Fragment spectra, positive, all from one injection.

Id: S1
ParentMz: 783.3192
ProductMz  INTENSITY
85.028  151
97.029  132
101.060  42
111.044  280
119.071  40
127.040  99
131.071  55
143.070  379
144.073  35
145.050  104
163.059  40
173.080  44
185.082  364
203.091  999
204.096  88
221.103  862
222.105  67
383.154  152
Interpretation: Low-mass fragments fit 145.050 C7H5N4+, 143.070 C7H11O3+, 131.071 C6H11O3+, 97.029 C5H5O2+, 85.028 C4H5O2+. RT 150 s.

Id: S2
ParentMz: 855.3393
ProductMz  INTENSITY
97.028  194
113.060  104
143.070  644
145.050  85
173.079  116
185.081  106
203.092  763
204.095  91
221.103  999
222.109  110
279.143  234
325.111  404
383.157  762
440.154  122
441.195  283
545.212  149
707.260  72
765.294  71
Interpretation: Low-mass fragments fit 145.050 C6H9O4+, 143.070 C7H11O3+, 97.028 C5H5O2+. RT 154 s.

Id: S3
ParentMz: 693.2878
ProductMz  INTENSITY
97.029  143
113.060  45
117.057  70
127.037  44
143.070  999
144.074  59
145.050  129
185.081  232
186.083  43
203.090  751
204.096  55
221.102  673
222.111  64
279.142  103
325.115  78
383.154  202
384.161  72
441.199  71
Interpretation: Low-mass fragments fit 145.050 C7H5N4+, 143.070 C7H11O3+. RT 157 s.

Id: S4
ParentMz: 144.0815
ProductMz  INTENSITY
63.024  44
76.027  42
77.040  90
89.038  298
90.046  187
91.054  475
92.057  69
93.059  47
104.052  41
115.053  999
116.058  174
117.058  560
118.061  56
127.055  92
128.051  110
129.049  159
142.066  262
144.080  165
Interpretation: Ion formula C10H10N+; adduct and structure open. A better scan would help confirm this. RT 162 s.

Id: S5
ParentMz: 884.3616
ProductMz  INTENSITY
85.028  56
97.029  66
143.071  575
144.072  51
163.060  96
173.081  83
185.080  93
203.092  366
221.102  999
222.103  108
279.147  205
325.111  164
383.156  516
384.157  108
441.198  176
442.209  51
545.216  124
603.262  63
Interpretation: Low-mass fragments fit 163.060 C6H11O5+, 85.028 C4H5O2+. RT 162 s.

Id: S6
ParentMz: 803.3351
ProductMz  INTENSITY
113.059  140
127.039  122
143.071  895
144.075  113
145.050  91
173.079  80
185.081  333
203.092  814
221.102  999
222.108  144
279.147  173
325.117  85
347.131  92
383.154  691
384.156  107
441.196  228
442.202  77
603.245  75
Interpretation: Low-mass fragments fit 145.050 C6H9O4+, 127.039 C6H7O3+. RT 162 s.

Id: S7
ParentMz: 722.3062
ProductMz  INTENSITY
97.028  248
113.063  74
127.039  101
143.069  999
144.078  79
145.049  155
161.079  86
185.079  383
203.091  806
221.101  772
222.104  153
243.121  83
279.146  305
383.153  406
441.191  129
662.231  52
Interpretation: Low-mass fragments fit 127.039 C6H7O3+, 97.028 C5H5O2+. RT 167 s.

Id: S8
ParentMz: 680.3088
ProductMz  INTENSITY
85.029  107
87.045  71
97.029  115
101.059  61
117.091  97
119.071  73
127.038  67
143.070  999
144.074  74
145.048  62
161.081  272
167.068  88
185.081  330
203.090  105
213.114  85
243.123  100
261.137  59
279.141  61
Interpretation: Low-mass fragments fit 143.070 C7H11O3+, 127.038 C6H7O3+, 117.091 C6H13O2+, 97.029 C5H5O2+, 85.029 C4H5O2+. RT 167 s.

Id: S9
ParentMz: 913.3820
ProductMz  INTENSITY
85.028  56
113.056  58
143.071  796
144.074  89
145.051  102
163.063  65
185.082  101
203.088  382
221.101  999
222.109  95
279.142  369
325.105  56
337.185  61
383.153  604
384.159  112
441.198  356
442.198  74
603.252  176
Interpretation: Low-mass fragments fit 145.051 C7H5N4+, 85.028 C4H5O2+. RT 169 s.

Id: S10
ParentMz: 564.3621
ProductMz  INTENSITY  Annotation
86.098  97
89.059  940  C4H9O2+ (piece *CCOCCO)
109.101  92  C8H13+
133.085  999  C6H13O3+ (piece *CCOCCOCCO)
134.089  105
177.112  95
285.075  82
295.061  135
313.068  127
325.068  95
343.091  88
397.090  224
415.102  234
433.125  162
523.237  93
Interpretation: [M+NH4]+ of C24H50O13, probably dodecaethylene glycol, OCCOCCOCCOCCOCCOCCOCCOCCOCCOCCOCCOCCO. Class: Organooxygen compounds. (p = 0.73). RT 211 s.
Ranked candidates for C24H50O13 [M+NH4]+: dodecaethylene glycol, OCCOCCOCCOCCOCCOCCOCCOCCOCCOCCOCCOCCO (73%); other (27%)

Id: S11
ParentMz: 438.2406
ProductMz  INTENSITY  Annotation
86.097  77  C5H12N+
110.076  48
119.049  57  C8H7O+
147.044  999  C9H7O2+
148.049  163
203.121  116
204.101  668  C12H14NO2+
205.103  67
213.120  72
225.098  49
275.175  181  C16H23N2O2+ loss of C9H9NO2
292.204  351
293.204  122
Interpretation: Tentatively Dicoumaroyl Spermidine, O=C(C=Cc1ccc(O)cc1)NCCCCNCCCNC(=O)C=Cc1ccc(O)cc1 (C25H31N3O4, [M+H]+). (p = 0.50). RT 221 s.
Ranked candidates for C25H31N3O4 [M+H]+: Dicoumaroyl Spermidine, O=C(C=Cc1ccc(O)cc1)NCCCCNCCCNC(=O)C=Cc1ccc(O)cc1 (50%); O=C1CC(c2ccc(O)cc2)NCCCN(C(=O)C=Cc2ccc(O)cc2)CCCCN1 (9%); O=C1CC(c2ccc(O)cc2)NCCCCN(C(=O)C=Cc2ccc(O)cc2)CCCN1 (in silico) (3%); other (38%)

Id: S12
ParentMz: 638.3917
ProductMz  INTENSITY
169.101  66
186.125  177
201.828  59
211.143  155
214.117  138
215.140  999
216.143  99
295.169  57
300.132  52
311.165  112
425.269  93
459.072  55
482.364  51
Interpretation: Likely formula C30H51N7O8 ([M+H]+, ion C30H52N7O8+). RT 225 s.

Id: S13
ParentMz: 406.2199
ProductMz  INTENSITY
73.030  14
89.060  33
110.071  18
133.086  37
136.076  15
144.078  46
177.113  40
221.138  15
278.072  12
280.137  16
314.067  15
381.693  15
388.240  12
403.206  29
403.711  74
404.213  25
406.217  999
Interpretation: Low-mass fragments fit 136.076 C8H10NO+, 133.086 C6H13O3+, 110.071 C5H8N3+, 89.060 C4H9O2+. Often a marker: 136.076 (tyrosine immonium), 133.086 (polyethylene glycol unit), 110.071 (histidine immonium); isomers are possible. RT 229 s.

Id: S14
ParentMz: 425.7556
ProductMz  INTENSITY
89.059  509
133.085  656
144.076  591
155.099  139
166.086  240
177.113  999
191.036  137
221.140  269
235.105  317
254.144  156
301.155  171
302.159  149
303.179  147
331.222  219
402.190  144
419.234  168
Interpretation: Low-mass fragments fit 166.086 C9H12NO2+, 89.059 C4H9O2+. Often a marker: 89.059 (polyethylene glycol unit); isomers are possible. RT 232 s.

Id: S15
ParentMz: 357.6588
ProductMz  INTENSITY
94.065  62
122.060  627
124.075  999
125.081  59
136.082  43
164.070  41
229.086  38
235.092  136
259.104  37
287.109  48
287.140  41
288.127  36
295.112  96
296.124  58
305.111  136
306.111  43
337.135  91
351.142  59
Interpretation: Low-mass fragments fit 124.075 C7H10NO+, 122.060 C7H8NO+, 94.065 C6H8N+. RT 235 s.

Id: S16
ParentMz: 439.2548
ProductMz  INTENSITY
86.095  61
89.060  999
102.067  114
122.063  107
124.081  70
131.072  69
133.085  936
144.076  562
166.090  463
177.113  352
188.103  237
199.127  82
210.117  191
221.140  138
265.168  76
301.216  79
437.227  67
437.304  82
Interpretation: Low-mass fragments fit 144.076 C5H10N3O2+, 89.060 C4H9O2+. Often a marker: 89.060 (polyethylene glycol unit); isomers are possible. RT 237 s.

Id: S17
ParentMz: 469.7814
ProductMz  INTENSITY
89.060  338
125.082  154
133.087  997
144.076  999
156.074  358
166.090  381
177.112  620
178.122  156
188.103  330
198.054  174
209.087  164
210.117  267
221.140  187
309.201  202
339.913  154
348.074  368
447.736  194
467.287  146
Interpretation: Low-mass fragments fit 144.076 C5H10N3O2+, 125.082 C5H9N4+, 89.060 C4H9O2+. Often a marker: 89.060 (polyethylene glycol unit); isomers are possible. RT 238 s.

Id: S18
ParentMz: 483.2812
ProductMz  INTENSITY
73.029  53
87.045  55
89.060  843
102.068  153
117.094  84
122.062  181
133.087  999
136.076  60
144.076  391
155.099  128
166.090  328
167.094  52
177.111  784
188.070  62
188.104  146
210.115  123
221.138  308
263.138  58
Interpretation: Low-mass fragments fit 144.076 C5H10N3O2+, 73.029 C3H5O2+. RT 240 s.

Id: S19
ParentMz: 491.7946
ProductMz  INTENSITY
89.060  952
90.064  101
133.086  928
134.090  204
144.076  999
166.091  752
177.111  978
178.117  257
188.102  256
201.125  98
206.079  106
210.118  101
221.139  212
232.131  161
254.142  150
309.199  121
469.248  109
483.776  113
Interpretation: Low-mass fragments fit 144.076 C5H10N3O2+, 133.086 C6H13O3+, 89.060 C4H9O2+. Often a marker: 133.086 (polyethylene glycol unit), 89.060 (polyethylene glycol unit); isomers are possible. RT 240 s.

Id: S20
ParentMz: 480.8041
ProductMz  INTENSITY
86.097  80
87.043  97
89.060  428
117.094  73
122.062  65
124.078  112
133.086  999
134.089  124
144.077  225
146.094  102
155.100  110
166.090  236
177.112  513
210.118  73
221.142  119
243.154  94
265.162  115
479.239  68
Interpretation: Low-mass fragments fit 144.077 C5H10N3O2+, 133.086 C6H13O3+. Often a marker: 133.086 (polyethylene glycol unit); isomers are possible. RT 240 s.

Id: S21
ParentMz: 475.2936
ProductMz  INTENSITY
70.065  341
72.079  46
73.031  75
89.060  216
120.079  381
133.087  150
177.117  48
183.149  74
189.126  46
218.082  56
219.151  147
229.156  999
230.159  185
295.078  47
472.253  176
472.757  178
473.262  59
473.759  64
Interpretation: Ion formula C25H39N4O5+; adduct and structure open. A better scan would help confirm this. RT 240 s.

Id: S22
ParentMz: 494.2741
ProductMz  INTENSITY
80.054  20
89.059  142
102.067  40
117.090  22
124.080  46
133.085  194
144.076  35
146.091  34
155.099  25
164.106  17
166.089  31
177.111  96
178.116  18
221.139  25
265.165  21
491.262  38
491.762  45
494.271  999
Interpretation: Low-mass fragments fit 164.106 C10H14NO+, 144.076 C5H10N3O2+, 133.085 C6H13O3+, 117.090 C6H13O2+, 89.059 C4H9O2+. Often a marker: 133.085 (polyethylene glycol unit), 89.059 (polyethylene glycol unit); isomers are possible. RT 241 s.

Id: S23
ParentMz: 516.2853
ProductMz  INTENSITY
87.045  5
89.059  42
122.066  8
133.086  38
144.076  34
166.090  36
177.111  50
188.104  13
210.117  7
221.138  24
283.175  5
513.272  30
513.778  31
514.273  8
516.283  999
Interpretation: Low-mass fragments fit 144.076 C5H10N3O2+, 133.086 C6H13O3+, 89.059 C4H9O2+. Often a marker: 133.086 (polyethylene glycol unit), 89.059 (polyethylene glycol unit); isomers are possible. RT 241 s.

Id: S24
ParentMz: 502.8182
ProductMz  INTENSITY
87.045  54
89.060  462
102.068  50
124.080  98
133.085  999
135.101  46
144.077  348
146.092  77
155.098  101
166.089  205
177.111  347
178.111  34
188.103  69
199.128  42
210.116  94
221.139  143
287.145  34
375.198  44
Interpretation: Low-mass fragments fit 144.077 C5H10N3O2+, 133.085 C6H13O3+, 89.060 C4H9O2+. Often a marker: 133.085 (polyethylene glycol unit), 89.060 (polyethylene glycol unit); isomers are possible. RT 242 s.

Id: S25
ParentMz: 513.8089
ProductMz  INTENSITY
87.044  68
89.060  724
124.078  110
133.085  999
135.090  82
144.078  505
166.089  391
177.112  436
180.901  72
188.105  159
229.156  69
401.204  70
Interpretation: Low-mass fragments fit 133.085 C6H13O3+, 89.060 C4H9O2+, 87.044 C4H7O2+. Often a marker: 133.085 (polyethylene glycol unit), 89.060 (polyethylene glycol unit); isomers are possible. RT 243 s.

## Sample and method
Species: Homo sapiens
Acquired on: maXis
This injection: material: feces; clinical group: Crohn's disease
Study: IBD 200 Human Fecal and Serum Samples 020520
Tags: human, fecal, IBD
